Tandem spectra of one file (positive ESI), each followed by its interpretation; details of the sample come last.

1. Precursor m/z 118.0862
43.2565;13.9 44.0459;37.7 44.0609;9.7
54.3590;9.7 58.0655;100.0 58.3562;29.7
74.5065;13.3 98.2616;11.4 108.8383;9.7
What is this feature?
Composition C5H12NO2+; not identified further. Some main peaks are unassigned, so the spectrum may be mixed. Retention time: 602 s.

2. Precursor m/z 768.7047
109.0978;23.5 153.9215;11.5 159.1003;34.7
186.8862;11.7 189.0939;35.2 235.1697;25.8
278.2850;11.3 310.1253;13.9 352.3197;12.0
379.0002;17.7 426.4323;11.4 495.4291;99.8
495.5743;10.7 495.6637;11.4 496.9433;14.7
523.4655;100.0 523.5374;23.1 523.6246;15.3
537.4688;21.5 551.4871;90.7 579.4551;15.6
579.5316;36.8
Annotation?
Ion formula probably C47H94NO6+. Retention time: 605 s.

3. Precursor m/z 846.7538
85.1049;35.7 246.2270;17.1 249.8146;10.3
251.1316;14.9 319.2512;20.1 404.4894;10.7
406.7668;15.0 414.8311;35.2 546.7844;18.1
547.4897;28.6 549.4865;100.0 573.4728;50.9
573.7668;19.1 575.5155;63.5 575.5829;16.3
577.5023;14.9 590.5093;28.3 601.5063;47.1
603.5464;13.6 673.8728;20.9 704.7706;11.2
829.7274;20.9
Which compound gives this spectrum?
Composition C53H100NO6+; not identified further. Retention time: 613 s.

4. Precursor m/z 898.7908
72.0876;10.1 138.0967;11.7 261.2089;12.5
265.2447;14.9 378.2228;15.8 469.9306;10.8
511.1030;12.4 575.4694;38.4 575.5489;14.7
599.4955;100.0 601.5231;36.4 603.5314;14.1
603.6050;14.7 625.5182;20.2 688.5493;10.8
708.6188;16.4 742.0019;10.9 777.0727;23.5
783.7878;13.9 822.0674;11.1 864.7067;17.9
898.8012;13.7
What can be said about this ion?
Composition C57H104NO6+; not identified further. A better scan would help confirm this. Retention time: 624 s.

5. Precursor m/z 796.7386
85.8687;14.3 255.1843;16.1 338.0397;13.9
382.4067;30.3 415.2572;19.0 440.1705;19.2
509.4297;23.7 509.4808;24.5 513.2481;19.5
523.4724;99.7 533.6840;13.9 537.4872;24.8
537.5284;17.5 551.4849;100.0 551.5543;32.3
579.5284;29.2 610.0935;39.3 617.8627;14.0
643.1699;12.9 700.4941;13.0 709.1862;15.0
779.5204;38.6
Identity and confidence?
Composition C49H98NO6+; not identified further. Some main peaks are unassigned, so the spectrum may be mixed. Retention time: 629 s.

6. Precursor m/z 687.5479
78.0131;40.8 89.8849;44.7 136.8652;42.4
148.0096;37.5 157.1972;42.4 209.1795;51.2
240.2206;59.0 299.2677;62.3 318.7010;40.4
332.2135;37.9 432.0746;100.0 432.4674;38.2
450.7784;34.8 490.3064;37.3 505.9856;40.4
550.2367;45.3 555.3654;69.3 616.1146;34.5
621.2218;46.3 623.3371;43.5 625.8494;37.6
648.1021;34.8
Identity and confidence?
Composition C45H76KO2+; not identified further. Another ion of the same compound would help confirm this. Some main peaks are unassigned, so the spectrum may be mixed. Retention time: 633 s.

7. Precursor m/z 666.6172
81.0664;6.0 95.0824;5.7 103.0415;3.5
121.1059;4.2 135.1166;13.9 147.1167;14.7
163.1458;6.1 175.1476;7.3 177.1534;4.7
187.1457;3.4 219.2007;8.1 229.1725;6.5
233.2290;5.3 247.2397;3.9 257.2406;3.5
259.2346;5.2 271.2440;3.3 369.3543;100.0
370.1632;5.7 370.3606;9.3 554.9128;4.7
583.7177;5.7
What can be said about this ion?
Composition C45H80NO2+; not identified further. Retention time: 635 s.

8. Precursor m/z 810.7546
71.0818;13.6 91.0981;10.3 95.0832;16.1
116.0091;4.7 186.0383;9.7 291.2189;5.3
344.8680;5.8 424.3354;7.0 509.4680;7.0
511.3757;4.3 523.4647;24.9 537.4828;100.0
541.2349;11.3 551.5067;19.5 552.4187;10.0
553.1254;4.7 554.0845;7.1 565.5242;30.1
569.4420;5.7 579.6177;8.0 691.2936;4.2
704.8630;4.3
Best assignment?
C50H100NO6+; most likely C50H96O6 as [M+NH4]+. No structure assigned. Retention time: 643 s.

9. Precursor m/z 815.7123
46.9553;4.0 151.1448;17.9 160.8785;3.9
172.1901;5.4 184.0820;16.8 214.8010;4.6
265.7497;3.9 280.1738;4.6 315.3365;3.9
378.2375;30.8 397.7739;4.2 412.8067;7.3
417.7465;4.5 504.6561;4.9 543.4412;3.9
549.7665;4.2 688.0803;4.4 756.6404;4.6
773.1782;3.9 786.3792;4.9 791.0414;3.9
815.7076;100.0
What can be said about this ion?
Composition C50H96NaO6+; not identified further. Another ion of the same compound would help confirm this. Retention time: 646 s.

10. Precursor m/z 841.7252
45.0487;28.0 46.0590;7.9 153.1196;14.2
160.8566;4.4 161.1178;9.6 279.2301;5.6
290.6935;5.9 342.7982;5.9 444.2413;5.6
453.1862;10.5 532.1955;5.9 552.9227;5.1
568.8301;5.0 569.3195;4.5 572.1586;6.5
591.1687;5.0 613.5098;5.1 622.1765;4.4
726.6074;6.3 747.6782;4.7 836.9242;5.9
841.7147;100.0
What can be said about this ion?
Composition C52H98NaO6+; not identified further. Another ion of the same compound would help confirm this. Retention time: 646 s.

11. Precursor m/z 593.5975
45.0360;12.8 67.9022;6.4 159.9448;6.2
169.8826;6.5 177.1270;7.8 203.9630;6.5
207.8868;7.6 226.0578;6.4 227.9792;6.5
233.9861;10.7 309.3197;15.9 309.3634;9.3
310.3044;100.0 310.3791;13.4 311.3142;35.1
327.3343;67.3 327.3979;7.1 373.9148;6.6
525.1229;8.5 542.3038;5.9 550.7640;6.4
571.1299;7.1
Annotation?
Ion formula probably C38H77N2O2+. The call may need more than this one scan. Some main peaks are unassigned, so the spectrum may be mixed. Retention time: 652 s.

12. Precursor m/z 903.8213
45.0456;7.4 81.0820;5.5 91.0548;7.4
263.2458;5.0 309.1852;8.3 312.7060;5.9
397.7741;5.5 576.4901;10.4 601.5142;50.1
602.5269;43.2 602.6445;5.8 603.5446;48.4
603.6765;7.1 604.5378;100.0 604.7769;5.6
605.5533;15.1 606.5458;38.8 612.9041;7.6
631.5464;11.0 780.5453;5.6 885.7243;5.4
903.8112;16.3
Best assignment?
Ion formula probably C57H108NO6+. Class: Glycerolipids. What was isolated is the M+1 isotope of that ion. (p = 0.90). Retention time: 666 s.

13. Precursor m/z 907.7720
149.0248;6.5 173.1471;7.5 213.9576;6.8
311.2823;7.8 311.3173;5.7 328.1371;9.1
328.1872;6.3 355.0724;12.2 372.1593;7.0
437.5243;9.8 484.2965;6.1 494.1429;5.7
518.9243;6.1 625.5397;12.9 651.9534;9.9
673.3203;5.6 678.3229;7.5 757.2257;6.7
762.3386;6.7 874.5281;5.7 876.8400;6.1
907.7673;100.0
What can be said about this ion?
Composition C57H104NaO6+; not identified further. Another ion of the same compound would help confirm this. Retention time: 668 s.

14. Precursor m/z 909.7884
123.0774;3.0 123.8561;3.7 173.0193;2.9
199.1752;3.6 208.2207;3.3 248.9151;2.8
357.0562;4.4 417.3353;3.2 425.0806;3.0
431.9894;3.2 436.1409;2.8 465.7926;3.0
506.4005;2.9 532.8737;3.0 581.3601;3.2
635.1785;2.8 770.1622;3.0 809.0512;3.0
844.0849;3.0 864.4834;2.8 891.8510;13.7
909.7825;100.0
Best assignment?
Composition C57H106NaO6+; not identified further. Another ion of the same compound would help confirm this. Retention time: 683 s.

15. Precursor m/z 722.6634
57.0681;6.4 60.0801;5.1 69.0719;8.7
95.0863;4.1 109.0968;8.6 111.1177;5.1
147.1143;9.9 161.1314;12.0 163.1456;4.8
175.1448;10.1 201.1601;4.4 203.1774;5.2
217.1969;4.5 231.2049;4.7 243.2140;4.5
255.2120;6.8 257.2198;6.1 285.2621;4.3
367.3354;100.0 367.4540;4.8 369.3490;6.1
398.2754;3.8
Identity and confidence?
By mass alone: 161.1314 C12H17+, 60.0801 C3H10N+. No confident formula. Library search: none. Retention time: 688 s.

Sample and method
Preparation in this study: Urine frozen at -80 C; analysed by Q-TOF LC-MS/MS in positive mode; pooled group samples injected at two volumes.
This injection: run type: pooled QC; method: Q-TOF LC-MS/MS positive mode
Dataset: Metabolomics Workbench ST000329 - GNPS - Minimal change disease and focal segmental sclerosis in urine
